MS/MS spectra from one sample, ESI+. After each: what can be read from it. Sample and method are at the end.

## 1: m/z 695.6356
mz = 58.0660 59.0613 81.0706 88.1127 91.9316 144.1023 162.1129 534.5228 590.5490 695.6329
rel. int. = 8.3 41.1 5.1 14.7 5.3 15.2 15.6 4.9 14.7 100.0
assignment = [C3H8N+] [C2H7N2+] [C6H9+] [C5H14N+] - [C7H14NO2+] [C7H16NO3+] [C35H68NO2+ (loss of C7H15NO3)] [C38H72NO3+ (loss of C4H11NO2)] [C42H83N2O5+ precursor]
Result: Tentative composition C42H83N2O5+. This scan alone may not settle the call. (p = 0.75). Eluted at 12.3 min.

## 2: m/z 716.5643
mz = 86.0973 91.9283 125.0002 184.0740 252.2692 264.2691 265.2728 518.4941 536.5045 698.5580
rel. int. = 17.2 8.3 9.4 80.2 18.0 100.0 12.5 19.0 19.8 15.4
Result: Precursor loses H2O to 698.5580, C6H12O6 to 536.5045. Small ions: 86.0973 C5H12N+. Ranked ion formulas (unconfirmed): C40H79NO7P+ (85% of fragment height). Eluted at 12.3 min.

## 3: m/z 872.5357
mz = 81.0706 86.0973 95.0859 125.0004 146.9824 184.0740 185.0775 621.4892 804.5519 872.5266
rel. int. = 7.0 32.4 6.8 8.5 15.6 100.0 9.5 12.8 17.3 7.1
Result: Small ions: 86.0973 C5H12N+, 81.0706 C6H9+. Eluted at 12.4 min.

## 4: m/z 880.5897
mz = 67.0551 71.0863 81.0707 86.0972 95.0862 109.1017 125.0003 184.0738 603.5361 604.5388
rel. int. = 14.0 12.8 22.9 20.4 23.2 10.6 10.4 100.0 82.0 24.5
assignment = [C5H7+] [C5H11+] [C6H9+] - [C7H11+] [C8H13+] [C2H6O4P+] [C5H15NO4P+] [C39H71O4+] -
Result: Composition C45H87NO13P+; not identified further. Likely class: Glycerophospholipids. This scan alone may not settle the call. (p = 0.94). Eluted at 12.3 min.

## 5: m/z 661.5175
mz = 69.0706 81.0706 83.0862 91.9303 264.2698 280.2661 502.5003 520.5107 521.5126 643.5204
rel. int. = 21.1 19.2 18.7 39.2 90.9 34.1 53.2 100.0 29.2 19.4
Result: Small ions: 83.0862 C6H11+, 81.0706 C6H9+, 69.0706 C5H9+. Eluted at 12.4 min.

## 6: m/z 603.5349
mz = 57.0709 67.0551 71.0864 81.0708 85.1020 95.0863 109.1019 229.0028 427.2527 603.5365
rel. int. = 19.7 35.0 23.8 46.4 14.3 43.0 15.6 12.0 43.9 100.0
assignment = [C4H9+] [C5H7+] [C5H11+] [C6H9+] [C6H13+] [C7H11+] [C8H13+] - - [C39H71O4+ precursor]
Result: Tentative composition C39H71O4+. Eluted at 12.3 min.

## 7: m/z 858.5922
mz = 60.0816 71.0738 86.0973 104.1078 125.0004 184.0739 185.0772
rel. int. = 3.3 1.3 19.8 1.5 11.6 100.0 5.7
assignment = - - [C5H12N+] - [C2H6O4P+] [C5H15NO4P+] -
Result: Tentative composition C46H85NO11P+. Likely class: Glycerophospholipids. (p = 0.80). Eluted at 12.3 min.

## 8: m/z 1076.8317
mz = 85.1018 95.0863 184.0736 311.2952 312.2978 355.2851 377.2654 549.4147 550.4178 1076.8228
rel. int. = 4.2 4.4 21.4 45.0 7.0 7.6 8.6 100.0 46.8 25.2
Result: Tentative composition C62H116NaO12+. The selected precursor is its M+1 isotope peak. Eluted at 12.3 min.

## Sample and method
Source: Homo sapiens
MS platform: Q-Exactive
Preparation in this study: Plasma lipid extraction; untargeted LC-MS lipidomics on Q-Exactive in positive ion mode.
Clinical group: early-stage lung cancer
Method: positive mode LC-MS, Q-Exactive
Material: plasma
Dataset: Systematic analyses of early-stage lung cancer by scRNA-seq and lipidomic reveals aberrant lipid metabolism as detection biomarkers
